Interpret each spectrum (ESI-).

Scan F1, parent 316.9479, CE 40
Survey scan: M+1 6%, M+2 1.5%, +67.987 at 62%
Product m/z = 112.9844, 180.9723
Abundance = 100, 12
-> Likely salt cluster ion: C5HO6F6Na2-. tR 429 s.

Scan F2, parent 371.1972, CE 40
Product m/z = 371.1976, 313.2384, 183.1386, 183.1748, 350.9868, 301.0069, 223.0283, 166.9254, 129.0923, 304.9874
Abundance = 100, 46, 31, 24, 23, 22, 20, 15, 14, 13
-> No formula scored well. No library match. The spectrum may be mixed. tR 431 s.

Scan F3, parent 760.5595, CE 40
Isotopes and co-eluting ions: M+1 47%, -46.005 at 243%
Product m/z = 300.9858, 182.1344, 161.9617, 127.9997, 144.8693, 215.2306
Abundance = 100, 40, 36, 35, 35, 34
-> Best ion formula, uncertain: C41H78NO11-. Another ion of the same compound would help confirm this. Much of the strong signal is not assigned to this ion. tR 430 s.

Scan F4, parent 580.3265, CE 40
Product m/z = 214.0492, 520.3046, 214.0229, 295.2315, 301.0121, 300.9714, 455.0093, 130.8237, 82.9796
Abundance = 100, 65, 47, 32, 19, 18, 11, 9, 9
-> Tentatively the lipid LPC 18:2;O (C26H50NO8P, [M+HCOO]-). This scan alone may not settle the call. The spectrum may be mixed. tR 429 s.
Peak formulas, by exact mass: 214.0492: C12H8NO3-

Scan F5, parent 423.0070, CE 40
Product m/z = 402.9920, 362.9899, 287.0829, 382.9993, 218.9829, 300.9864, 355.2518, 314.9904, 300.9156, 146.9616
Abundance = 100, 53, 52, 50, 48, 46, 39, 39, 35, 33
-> Reads as inorganic or metal-containing ion. This scan alone may not settle the call. The spectrum may be mixed. tR 431 s.

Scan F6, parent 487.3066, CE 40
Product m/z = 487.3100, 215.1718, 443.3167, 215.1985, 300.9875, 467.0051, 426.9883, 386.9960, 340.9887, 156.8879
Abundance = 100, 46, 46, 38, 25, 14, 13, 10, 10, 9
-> No formula scored well. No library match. The spectrum may be mixed. tR 431 s.

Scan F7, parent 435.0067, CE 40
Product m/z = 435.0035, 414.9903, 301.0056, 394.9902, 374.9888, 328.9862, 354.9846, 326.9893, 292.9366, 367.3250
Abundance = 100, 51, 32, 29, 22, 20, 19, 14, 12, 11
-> Best ion formula, uncertain: C14H10F7N2O2S2-. This scan alone may not settle the call. The spectrum may be mixed. tR 428 s.

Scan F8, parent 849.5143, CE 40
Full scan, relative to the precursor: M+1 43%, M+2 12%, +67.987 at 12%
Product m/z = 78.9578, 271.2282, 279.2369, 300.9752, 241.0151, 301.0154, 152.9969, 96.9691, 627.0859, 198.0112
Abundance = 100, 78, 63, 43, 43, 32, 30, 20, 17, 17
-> Tentatively the lipid PI 34:2;O (C43H79O14P, [M-H]-). tR 429 s.

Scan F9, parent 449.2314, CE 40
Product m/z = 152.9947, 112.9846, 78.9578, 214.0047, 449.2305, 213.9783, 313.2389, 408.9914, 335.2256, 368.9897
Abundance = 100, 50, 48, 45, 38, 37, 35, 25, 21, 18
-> Best ion formula, uncertain: C21H38O8P-. This scan alone may not settle the call. The spectrum may be mixed. tR 429 s.

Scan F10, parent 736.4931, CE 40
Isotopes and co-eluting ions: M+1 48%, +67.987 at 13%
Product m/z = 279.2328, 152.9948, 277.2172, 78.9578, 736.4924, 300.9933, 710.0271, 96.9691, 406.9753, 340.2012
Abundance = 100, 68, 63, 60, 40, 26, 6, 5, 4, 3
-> Ion formula C41H71NO8P-; adduct and structure open. tR 431 s.

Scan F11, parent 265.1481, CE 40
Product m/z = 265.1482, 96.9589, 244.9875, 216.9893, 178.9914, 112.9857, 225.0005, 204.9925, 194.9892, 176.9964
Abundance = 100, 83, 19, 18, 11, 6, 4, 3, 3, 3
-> Ranked ion formulas (unconfirmed): C12H25O4S- 0.09. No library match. The spectrum may be mixed. tR 431 s.

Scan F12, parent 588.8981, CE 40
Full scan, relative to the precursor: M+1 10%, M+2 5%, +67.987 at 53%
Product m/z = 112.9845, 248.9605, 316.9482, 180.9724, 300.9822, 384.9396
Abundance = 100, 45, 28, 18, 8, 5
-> Reads as inorganic or metal-containing ion. tR 428 s.

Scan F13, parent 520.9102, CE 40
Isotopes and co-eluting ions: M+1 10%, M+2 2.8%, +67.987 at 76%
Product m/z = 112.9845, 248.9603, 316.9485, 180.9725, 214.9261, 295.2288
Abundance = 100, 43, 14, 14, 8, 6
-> Reads as inorganic or metal-containing ion. tR 428 s.

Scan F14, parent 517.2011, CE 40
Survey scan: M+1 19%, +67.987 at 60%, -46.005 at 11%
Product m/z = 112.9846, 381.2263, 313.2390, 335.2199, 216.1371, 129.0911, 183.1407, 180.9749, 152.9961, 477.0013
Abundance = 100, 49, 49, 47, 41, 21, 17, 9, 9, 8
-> No formula scored well. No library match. tR 430 s.

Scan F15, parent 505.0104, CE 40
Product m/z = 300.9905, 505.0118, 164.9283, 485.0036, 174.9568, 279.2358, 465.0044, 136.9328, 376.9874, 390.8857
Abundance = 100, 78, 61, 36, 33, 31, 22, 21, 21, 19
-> Reads as inorganic or metal-containing ion. This scan alone may not settle the call. The spectrum may be mixed. tR 430 s.

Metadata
Organism: Triticum aestivum
Mass spectrometer: Thermo Q Exactive HF-X Orbitrap
Extract: 80% methanol
Method: negative polarity, C18
Strain: Zhoumai 22
Material: grain
Sample: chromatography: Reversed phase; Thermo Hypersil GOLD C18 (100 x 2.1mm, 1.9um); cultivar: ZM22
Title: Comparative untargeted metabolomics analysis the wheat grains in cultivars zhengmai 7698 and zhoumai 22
